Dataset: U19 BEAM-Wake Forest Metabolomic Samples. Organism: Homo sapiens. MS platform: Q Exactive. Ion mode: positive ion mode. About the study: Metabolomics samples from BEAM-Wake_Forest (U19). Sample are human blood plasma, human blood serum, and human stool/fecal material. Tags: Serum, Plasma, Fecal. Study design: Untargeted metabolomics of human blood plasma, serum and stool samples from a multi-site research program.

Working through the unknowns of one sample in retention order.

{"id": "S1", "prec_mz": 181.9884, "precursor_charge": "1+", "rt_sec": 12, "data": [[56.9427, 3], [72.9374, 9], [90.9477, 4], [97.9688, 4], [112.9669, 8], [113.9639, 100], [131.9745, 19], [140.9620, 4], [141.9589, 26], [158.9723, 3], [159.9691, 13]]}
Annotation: Likely inorganic or metal-containing ion.

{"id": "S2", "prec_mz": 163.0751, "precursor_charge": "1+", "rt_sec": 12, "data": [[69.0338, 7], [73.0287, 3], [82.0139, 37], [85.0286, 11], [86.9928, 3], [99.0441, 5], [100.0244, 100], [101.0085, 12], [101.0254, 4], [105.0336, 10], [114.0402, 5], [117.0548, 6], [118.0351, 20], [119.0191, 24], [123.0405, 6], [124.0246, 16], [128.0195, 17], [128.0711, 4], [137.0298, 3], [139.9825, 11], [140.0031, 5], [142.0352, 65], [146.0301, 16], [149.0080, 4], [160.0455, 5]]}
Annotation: Ion formula probably C10H11O2+. This scan alone may not settle the call. Some main peaks are unassigned, so the spectrum may be mixed.

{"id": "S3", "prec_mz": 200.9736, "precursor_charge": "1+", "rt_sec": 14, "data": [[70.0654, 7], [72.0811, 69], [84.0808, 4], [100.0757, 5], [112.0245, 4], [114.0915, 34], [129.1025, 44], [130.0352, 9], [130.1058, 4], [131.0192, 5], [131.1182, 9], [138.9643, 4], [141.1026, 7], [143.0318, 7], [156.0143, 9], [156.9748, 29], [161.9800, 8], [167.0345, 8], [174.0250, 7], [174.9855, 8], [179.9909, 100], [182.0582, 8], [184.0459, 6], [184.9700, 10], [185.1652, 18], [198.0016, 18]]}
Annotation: No confident formula. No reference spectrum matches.

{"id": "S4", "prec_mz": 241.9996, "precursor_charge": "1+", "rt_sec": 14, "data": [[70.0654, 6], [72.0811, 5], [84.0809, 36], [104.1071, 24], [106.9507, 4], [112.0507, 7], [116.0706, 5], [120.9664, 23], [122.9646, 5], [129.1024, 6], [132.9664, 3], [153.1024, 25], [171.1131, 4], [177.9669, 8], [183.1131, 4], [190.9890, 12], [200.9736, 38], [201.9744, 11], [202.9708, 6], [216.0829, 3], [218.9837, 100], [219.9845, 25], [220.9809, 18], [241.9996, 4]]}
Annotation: Likely inorganic or metal-containing ion. This scan alone may not settle the call.

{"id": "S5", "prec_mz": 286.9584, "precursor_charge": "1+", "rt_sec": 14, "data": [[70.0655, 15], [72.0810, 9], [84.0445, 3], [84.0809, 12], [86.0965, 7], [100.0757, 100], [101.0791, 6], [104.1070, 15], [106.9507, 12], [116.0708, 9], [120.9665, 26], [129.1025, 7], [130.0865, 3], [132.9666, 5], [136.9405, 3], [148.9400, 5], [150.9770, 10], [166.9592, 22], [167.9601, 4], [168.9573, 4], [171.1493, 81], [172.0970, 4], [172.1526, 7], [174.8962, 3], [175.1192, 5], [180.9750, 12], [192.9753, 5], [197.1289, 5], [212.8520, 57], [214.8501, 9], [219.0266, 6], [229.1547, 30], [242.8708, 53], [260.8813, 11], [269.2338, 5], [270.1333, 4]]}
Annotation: Fragments with one fitting formula: 86.0965 C5H12N+, 84.0809 C5H10N+, 72.0810 C4H10N+, 70.0655 C4H8N+. No confident formula. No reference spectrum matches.

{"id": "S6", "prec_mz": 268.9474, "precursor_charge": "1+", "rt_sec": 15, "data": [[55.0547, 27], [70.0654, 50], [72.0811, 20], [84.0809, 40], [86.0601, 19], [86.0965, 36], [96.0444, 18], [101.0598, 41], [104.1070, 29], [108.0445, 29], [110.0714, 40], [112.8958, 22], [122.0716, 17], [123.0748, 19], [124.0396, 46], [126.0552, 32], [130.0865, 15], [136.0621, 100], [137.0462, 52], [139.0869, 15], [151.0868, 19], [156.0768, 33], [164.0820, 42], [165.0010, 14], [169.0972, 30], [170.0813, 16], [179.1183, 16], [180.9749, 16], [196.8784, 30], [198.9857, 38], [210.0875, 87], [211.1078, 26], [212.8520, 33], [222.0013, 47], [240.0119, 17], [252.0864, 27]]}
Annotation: Fragments with one fitting formula: 55.0547 C4H7+. No confident formula. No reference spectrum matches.

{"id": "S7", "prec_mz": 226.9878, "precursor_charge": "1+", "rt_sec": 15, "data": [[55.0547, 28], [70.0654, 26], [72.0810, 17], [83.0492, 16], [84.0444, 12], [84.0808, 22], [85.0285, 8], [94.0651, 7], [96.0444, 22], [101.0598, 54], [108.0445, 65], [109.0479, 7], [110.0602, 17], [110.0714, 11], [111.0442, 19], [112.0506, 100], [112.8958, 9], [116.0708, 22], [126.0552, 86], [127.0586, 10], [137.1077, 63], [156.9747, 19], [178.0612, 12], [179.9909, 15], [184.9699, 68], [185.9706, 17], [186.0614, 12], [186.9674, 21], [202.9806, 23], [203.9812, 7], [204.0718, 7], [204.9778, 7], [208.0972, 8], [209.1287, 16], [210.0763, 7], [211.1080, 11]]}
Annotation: No confident formula. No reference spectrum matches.

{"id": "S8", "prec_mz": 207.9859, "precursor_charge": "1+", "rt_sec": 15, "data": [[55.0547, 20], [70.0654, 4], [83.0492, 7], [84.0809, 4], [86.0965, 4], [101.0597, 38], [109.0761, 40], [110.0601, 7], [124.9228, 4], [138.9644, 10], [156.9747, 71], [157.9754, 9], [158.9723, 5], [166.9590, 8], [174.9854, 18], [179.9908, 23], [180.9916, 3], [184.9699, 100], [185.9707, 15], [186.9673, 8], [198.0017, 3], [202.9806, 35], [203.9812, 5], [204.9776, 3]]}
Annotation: Likely inorganic or metal-containing ion. This scan alone may not settle the call.

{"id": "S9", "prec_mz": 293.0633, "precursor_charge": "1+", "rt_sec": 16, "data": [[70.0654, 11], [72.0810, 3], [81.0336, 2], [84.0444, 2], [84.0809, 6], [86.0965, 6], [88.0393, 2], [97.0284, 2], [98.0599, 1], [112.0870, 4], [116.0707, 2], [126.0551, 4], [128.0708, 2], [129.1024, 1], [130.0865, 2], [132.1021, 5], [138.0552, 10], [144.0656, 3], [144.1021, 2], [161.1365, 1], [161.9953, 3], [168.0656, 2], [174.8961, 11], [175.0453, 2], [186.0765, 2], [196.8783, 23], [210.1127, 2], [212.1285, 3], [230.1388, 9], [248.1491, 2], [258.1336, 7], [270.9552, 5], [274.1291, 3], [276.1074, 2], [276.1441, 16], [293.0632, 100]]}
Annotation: Fragments with one fitting formula: 144.1021 C7H14NO2+, 144.0656 C6H10NO3+, 138.0552 C7H8NO2+, 132.1021 C6H14NO2+, 130.0865 C6H12NO2+, 129.1024 C6H13N2O+, 128.0708 C6H10NO2+, 126.0551 C6H8NO2+, 116.0707 C5H10NO2+, 112.0870 C5H10N3+, 98.0599 C5H8NO+, 97.0284 C5H5O2+, 88.0393 C3H6NO2+, 86.0965 C5H12N+, 84.0809 C5H10N+, 84.0444 C4H6NO+, 81.0336 C5H5O+, 72.0810 C4H10N+, 70.0654 C4H8N+. Possible markers: 86.0965 (leucine or isoleucine immonium), 84.0809 (lysine or pipecolate immonium), 70.0654 (proline immonium). No confident formula. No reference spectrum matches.

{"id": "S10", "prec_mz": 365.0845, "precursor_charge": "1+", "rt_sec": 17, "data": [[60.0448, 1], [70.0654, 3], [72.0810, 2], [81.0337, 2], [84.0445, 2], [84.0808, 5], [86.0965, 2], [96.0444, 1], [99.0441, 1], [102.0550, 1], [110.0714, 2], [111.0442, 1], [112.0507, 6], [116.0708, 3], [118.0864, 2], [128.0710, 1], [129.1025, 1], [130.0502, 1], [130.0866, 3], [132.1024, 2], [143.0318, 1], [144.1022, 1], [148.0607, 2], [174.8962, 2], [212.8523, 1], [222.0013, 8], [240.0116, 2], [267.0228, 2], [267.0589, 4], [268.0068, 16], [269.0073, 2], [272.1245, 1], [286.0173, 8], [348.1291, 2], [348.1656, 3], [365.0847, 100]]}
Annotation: Fragments with one fitting formula: 148.0607 C5H10NO4+, 144.1022 C7H14NO2+, 132.1024 C6H14NO2+, 130.0866 C6H12NO2+, 130.0502 C5H8NO3+, 129.1025 C6H13N2O+, 128.0710 C6H10NO2+, 118.0864 C5H12NO2+, 116.0708 C5H10NO2+, 112.0507 C4H6N3O+, 111.0442 C6H7O2+, 110.0714 C5H8N3+, 102.0550 C4H8NO2+, 99.0441 C5H7O2+, 96.0444 C5H6NO+, 86.0965 C5H12N+, 84.0808 C5H10N+, 84.0445 C4H6NO+, 81.0337 C5H5O+, 72.0810 C4H10N+, 70.0654 C4H8N+, 60.0448 C2H6NO+. Possible markers: 84.0808 (lysine or pipecolate immonium), 70.0654 (proline immonium). No confident formula. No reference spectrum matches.

{"id": "S11", "prec_mz": 255.1077, "precursor_charge": "1+", "rt_sec": 19, "data": [[57.0340, 12, "C3H5O+"], [61.0288, 5, "C2H5O2+"], [69.0338, 39, "C4H5O+"], [71.0494, 4], [72.0810, 4], [73.0287, 6, "C3H5O2+"], [81.0336, 13, "C5H5O+"], [83.0493, 25, "C5H7O+"], [84.0809, 4], [85.0285, 19, "C4H5O2+"], [87.0441, 7, "C4H7O2+"], [91.0390, 5, "C3H7O3+"], [93.0546, 4, "C3H9O3+"], [95.0491, 4], [97.0285, 8, "C5H5O2+"], [99.0441, 10, "C5H7O2+"], [103.0390, 5, "C4H7O3+"], [110.0715, 4], [111.0442, 23, "C6H7O2+"], [115.0392, 5, "C5H7O3+"], [118.0864, 5], [123.0555, 10], [124.0396, 100], [125.0429, 4], [127.0392, 5, "C6H7O3+"], [129.0549, 48, "C6H9O3+"], [133.0498, 5, "C5H9O4+"], [137.0461, 15], [141.0662, 13], [147.0654, 14, "C6H11O4+"], [165.0759, 7, "C6H13O5+ (loss of C3H6O3)"], [167.0861, 5], [171.0652, 7, "C8H11O4+ (loss of CH8O4)"], [182.9907, 5], [189.0761, 9, "C8H13O5+ (loss of CH6O3)"], [207.0866, 10, "C8H15O6+ (loss of CH4O2)"]]}
Annotation: C9H19O8+; most likely C9H18O8 as [M+H]+. No structure assigned.
Structure candidates for C9H18O8 [M+H]+, most likely first: CC(OCC(O)C(O)C(O)C(O)CO)C(=O)O: 0.11; CC(O)C(=O)OCC(O)C(O)C(O)C(O)CO: 0.09; O=C(CCO)OCC(O)C(O)C(O)C(O)CO (in silico): 0.08; not listed: 0.72

{"id": "S12", "prec_mz": 212.0922, "precursor_charge": "1+", "rt_sec": 20, "data": [[70.0654, 26, "C4H8N+"], [71.0494, 36, "C4H7O+"], [84.0809, 10, "C5H10N+"], [85.0285, 3, "C4H5O2+"], [86.0965, 2], [87.0441, 39, "C4H7O2+"], [96.0444, 56, "C5H6NO+"], [97.0478, 3], [99.0441, 7, "C5H7O2+"], [103.0390, 4, "C4H7O3+"], [108.0445, 27, "C6H6NO+"], [110.0602, 11, "C6H8NO+"], [110.0714, 7], [113.0711, 3], [116.0708, 6, "C5H10NO2+ (loss of C5H4O2)"], [117.0548, 6, "C5H9O3+ (loss of C5H5NO)"], [122.0603, 5, "C7H8NO+ (loss of C3H6O3)"], [125.0712, 3], [126.0552, 33, "C6H8NO2+ (loss of C4H6O2)"], [136.0761, 3, "C8H10NO+ (loss of C2H4O3)"], [141.0662, 9], [150.0552, 4, "C8H8NO2+ (loss of C2H6O2)"], [152.0708, 4, "C8H10NO2+ (loss of C2H4O2)"], [156.0768, 2], [165.0660, 3], [166.0864, 6, "C9H12NO2+ (loss of CH2O2)"], [167.1180, 4], [168.0657, 5, "C8H10NO3+ (loss of C2H4O)"], [168.1021, 4, "C9H14NO2+ (loss of CO2)"], [194.0817, 16, "C10H12NO3+ (loss of H2O)"], [194.1181, 3], [195.0769, 4], [195.1134, 9], [196.0610, 5, "C9H10NO4+ (loss of CH4)"], [196.0972, 4], [212.0921, 100, "precursor"]]}
Annotation: C10H14NO4+; most likely C10H13NO4 as [M+H]+. No structure assigned.

{"id": "S13", "prec_mz": 272.1346, "precursor_charge": "1+", "rt_sec": 20, "data": [[69.0338, 4], [70.0654, 15, "C4H8N+"], [72.0810, 5, "C4H10N+"], [81.0336, 4], [83.0492, 5, "C5H7O+"], [84.0445, 4, "C4H6NO+"], [84.0809, 21, "C5H10N+"], [86.0965, 5, "C5H12N+"], [97.0285, 4, "C5H5O2+"], [111.0442, 12, "C6H7O2+"], [116.0708, 13, "C5H10NO2+"], [126.0664, 6, "C5H8N3O+"], [128.0708, 5, "C6H10NO2+"], [129.0549, 4], [129.1024, 3], [130.0502, 5, "C5H8NO3+"], [130.0866, 13, "C6H12NO2+"], [137.0461, 100, "C5H5N4O+"], [138.0495, 3], [164.0819, 4], [166.0976, 3], [178.0977, 3], [194.0925, 4], [212.1031, 10, "C9H14N3O3+ (loss of CH4N2O)"], [224.1028, 4], [226.1182, 3], [228.0977, 8, "C9H14N3O4+ (loss of CH4N2)"], [236.1027, 9], [242.1135, 9], [254.1015, 4], [254.1129, 14], [254.1383, 5], [255.1332, 7]]}
Annotation: Ion formula probably C10H18N5O4+. This scan alone may not settle the call.

{"id": "S14", "prec_mz": 170.0812, "precursor_charge": "1+", "rt_sec": 21, "data": [[70.0654, 11, "C4H8N+"], [72.0811, 29, "C4H10N+ (loss of C4H2O3)"], [81.0337, 16, "C5H5O+ (loss of C3H7NO2)"], [82.0653, 4, "C5H8N+ (loss of C3H4O3)"], [83.0493, 6, "C5H7O+ (loss of C3H5NO2)"], [84.0445, 29, "C4H6NO+ (loss of C4H6O2)"], [84.0558, 5], [84.0809, 10, "C5H10N+ (loss of C3H2O3)"], [87.0441, 5, "C4H7O2+ (loss of C4H5NO)"], [95.0492, 5, "C6H7O+ (loss of C2H5NO2)"], [97.0285, 30, "C5H5O2+ (loss of C3H7NO)"], [100.0757, 35, "C5H10NO+ (loss of C3H2O2)"], [100.1121, 8], [102.0550, 9, "C4H8NO2+ (loss of C4H4O)"], [108.0443, 5, "C6H6NO+ (loss of C2H6O2)"], [110.0601, 10, "C6H8NO+ (loss of C2H4O2)"], [111.0443, 5, "C6H7O2+ (loss of C2H5NO)"], [112.0758, 8, "C6H10NO+ (loss of C2H2O2)"], [124.0760, 8, "C7H10NO+ (loss of CH2O2)"], [124.0872, 9], [125.0601, 5, "C7H9O2+ (loss of CH3NO)"], [126.0552, 14, "C6H8NO2+ (loss of C2H4O)"], [126.0916, 12, "C7H12NO+ (loss of CO2)"], [130.0502, 57, "C5H8NO3+ (loss of C3H4)"], [130.0866, 8], [134.0605, 7, "C8H8NO+ (loss of 2 H2O)"], [142.0977, 5], [143.1182, 5], [151.0868, 11], [152.0711, 29, "C8H10NO2+ (loss of H2O)"], [152.0820, 100], [153.0547, 7, "C8H9O3+ (loss of NH3)"], [153.0660, 7], [153.0854, 9], [154.0863, 5], [170.0814, 52, "precursor"]]}
Annotation: The ion is C8H12NO3+.

{"id": "S15", "prec_mz": 360.1654, "precursor_charge": "1+", "rt_sec": 21, "data": [[70.0654, 55, "C4H8N+"], [72.0811, 41, "C4H10N+"], [74.0603, 8, "C3H8NO+"], [81.0337, 9, "C5H5O+"], [83.0492, 8, "C5H7O+"], [84.0445, 14, "C4H6NO+"], [84.0809, 90, "C5H10N+"], [85.0286, 11, "C4H5O2+"], [86.0965, 100, "C5H12N+"], [88.0393, 8, "C3H6NO2+"], [100.0757, 20, "C5H10NO+"], [102.0551, 8, "C4H8NO2+"], [111.0442, 41, "C6H7O2+"], [116.0708, 37, "C5H10NO2+"], [129.1025, 97], [130.0866, 18, "C6H12NO2+"], [132.1022, 67, "C6H14NO2+"], [136.0621, 8], [136.0760, 9, "C8H10NO+"], [147.1128, 12], [152.0569, 14], [165.0549, 7, "C9H9O3+"], [175.1193, 17], [180.1021, 16, "C10H14NO2+"], [182.0816, 9, "C9H12NO3+"], [183.1132, 12], [186.1240, 20], [187.1084, 9], [198.1129, 7, "C10H16NO3+"], [200.1400, 10], [201.1239, 11], [229.1191, 7], [242.1865, 8], [250.1283, 11, "C10H20NO6+"], [342.1544, 18, "C16H24NO7+ (loss of H2O)"], [360.1646, 47, "precursor"]]}
Annotation: Ion formula probably C16H26NO8+.
